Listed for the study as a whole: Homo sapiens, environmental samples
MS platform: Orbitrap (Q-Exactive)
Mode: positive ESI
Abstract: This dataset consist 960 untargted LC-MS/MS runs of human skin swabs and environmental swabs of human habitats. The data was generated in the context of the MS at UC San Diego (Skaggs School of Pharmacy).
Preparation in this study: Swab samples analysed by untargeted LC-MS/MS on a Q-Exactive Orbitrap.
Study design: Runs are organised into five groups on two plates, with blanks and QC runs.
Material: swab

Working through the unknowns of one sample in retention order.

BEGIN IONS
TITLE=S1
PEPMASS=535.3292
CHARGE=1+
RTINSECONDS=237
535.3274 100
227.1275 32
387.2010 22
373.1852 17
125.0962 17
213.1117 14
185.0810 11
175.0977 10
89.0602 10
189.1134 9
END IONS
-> By mass alone: 125.0962 C8H13O+, 89.0602 C4H9O2+. Commonly read as 89.0602 (polyethylene glycol unit), though other structures fit.

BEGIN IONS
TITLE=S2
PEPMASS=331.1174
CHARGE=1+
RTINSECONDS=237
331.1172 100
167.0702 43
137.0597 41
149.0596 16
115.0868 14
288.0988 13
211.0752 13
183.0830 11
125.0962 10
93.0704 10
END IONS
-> Ion C18H19O6+, likely [M+H]+ of C18H18O6; structure open. Confidence 0.79.
Assigned peaks: m/z 331.1172 C18H19O6+ precursor; m/z 288.0988 C16H16O5+•; m/z 211.0752 C14H11O2+; m/z 167.0702 C9H11O3+; m/z 149.0596 C9H9O2+; m/z 137.0597 C8H9O2+; m/z 125.0962 C8H13O+; m/z 93.0704 C7H9+

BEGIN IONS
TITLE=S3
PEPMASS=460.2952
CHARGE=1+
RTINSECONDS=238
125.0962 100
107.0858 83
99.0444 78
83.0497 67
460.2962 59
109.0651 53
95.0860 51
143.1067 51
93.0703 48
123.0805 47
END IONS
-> By mass alone: 125.0962 C8H13O+, 123.0805 C8H11O+, 109.0651 C7H9O+, 107.0858 C8H11+, 99.0444 C5H7O2+, 95.0860 C7H11+, 93.0703 C7H9+, 83.0497 C5H7O+.

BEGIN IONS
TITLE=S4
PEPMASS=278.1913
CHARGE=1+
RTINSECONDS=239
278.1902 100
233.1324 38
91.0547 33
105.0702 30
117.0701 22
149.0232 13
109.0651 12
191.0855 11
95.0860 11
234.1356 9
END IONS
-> Tentative composition C20H24N+. Class: Dibenzocycloheptenes. Confidence 0.87.
Assigned peaks: m/z 278.1902 C20H24N+ precursor; m/z 233.1324 C18H17+ loss of C2H7N; m/z 191.0855 C15H11+ loss of C5H13N; m/z 117.0701 C9H9+; m/z 105.0702 C8H9+; m/z 95.0860 C7H11+; m/z 91.0547 C7H7+

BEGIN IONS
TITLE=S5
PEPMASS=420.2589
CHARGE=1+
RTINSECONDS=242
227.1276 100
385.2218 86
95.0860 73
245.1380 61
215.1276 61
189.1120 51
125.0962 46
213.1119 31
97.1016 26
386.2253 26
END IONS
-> Tentative composition C20H38NO8+.
Assigned peaks: m/z 385.2218 C20H33O7+ loss of H2O + NH3; m/z 245.1380 C12H21O5+; m/z 227.1276 C12H19O4+; m/z 215.1276 C11H19O4+; m/z 213.1119 C11H17O4+; m/z 189.1120 C9H17O4+; m/z 125.0962 C8H13O+; m/z 97.1016 C7H13+; m/z 95.0860 C7H11+

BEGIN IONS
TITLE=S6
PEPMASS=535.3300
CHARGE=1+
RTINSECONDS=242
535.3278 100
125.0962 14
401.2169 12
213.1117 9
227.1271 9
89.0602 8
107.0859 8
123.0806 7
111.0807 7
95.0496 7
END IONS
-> By mass alone: 125.0962 C8H13O+, 123.0806 C8H11O+, 111.0807 C7H11O+, 107.0859 C8H11+, 95.0496 C6H7O+, 89.0602 C4H9O2+. Commonly read as 89.0602 (polyethylene glycol unit), though other structures fit.

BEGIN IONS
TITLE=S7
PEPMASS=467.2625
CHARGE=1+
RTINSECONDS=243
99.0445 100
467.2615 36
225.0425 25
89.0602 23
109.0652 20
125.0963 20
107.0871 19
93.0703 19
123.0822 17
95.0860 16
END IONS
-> By mass alone: 125.0963 C8H13O+, 109.0652 C7H9O+, 99.0445 C5H7O2+, 95.0860 C7H11+, 93.0703 C7H9+, 89.0602 C4H9O2+. Commonly read as 89.0602 (polyethylene glycol unit), though other structures fit.

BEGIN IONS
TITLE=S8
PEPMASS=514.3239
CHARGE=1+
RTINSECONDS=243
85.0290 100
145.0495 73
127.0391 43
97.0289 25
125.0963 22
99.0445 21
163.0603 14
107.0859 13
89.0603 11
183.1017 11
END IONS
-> Tentative composition C24H44N5O7+. The call may need more than this one scan. Confidence 0.55.
Assigned peaks: m/z 183.1017 C10H15O3+; m/z 163.0603 C6H11O5+; m/z 145.0495 C6H9O4+; m/z 127.0391 C6H7O3+; m/z 125.0963 C8H13O+; m/z 107.0859 C8H11+; m/z 99.0445 C5H7O2+; m/z 97.0289 C5H5O2+; m/z 85.0290 C4H5O2+

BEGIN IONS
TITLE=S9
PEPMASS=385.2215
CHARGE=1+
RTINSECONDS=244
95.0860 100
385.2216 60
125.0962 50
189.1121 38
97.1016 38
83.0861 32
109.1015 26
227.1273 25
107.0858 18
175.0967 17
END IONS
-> Tentative composition C20H33O7+. Another ion of the same compound would help confirm this. Confidence 0.83.
Assigned peaks: m/z 385.2216 C20H33O7+ precursor; m/z 227.1273 C12H19O4+; m/z 189.1121 C9H17O4+; m/z 175.0967 C8H15O4+; m/z 125.0962 C8H13O+; m/z 109.1015 C8H13+; m/z 107.0858 C8H11+; m/z 97.1016 C7H13+; m/z 95.0860 C7H11+; m/z 83.0861 C6H11+

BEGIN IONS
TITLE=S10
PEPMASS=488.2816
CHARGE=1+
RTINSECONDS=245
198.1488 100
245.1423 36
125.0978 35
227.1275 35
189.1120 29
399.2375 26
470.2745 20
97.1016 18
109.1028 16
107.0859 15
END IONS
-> By mass alone: 107.0859 C8H11+, 97.1016 C7H13+.

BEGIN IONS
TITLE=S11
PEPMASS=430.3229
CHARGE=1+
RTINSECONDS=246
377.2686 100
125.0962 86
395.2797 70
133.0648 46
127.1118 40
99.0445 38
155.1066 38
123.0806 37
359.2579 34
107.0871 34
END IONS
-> By mass alone: 127.1118 C8H15O+, 125.0962 C8H13O+, 123.0806 C8H11O+, 99.0445 C5H7O2+.

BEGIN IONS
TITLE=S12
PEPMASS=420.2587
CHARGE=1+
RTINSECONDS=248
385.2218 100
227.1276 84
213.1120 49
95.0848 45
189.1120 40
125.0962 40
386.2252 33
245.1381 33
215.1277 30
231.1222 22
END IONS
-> Tentative composition C20H38NO8+.
Assigned peaks: m/z 385.2218 C20H33O7+ loss of H2O + NH3; m/z 245.1381 C12H21O5+; m/z 231.1222 C11H19O5+; m/z 227.1276 C12H19O4+; m/z 215.1277 C11H19O4+; m/z 213.1120 C11H17O4+; m/z 189.1120 C9H17O4+; m/z 125.0962 C8H13O+; m/z 95.0848 C7H11+

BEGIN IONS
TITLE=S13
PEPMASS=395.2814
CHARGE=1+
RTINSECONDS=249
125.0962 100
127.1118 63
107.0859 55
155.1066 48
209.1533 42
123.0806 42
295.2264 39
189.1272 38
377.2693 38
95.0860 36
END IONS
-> Formula candidates: C20H43O5S+, score 0.08. By mass alone: 127.1118 C8H15O+, 125.0962 C8H13O+, 123.0806 C8H11O+, 107.0859 C8H11+, 95.0860 C7H11+.

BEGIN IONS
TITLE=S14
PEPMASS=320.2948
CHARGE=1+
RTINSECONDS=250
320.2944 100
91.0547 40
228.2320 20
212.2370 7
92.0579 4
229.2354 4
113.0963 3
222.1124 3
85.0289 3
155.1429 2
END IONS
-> Ion C21H38NO+, likely [M]+ of C21H38NO; structure open. Class: Benzene and substituted derivatives. Confidence 0.87.
Assigned peaks: m/z 320.2944 C21H38NO+ precursor; m/z 228.2320 C14H30NO+ loss of C7H8; m/z 212.2370 C14H30N+; m/z 155.1429 C10H19O+; m/z 113.0963 C7H13O+; m/z 91.0547 C7H7+
Ranked candidates for C21H38NO [M]+: benzyl-(12-hydroxydodecyl)-dimethylazanium, C[N+](C)(CCCCCCCCCCCCO)Cc1ccccc1, p=0.48; benzyl-(2-hydroxydodecyl)-dimethylazanium, CCCCCCCCCCC(O)C[N+](C)(C)Cc1ccccc1, p=0.12; benzyl-(11-hydroxydodecyl)-dimethylazanium, CC(O)CCCCCCCCCC[N+](C)(C)Cc1ccccc1, p=0.10; not listed, p=0.30

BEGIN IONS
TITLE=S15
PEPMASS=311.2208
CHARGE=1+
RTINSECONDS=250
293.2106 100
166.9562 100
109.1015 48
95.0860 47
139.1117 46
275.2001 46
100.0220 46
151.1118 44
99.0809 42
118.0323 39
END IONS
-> Tentative composition C18H31O4+. Confidence 0.59.
Assigned peaks: m/z 293.2106 C18H29O3+ loss of H2O; m/z 275.2001 C18H27O2+ loss of 2 H2O; m/z 151.1118 C10H15O+; m/z 139.1117 C9H15O+; m/z 109.1015 C8H13+; m/z 99.0809 C6H11O+; m/z 95.0860 C7H11+
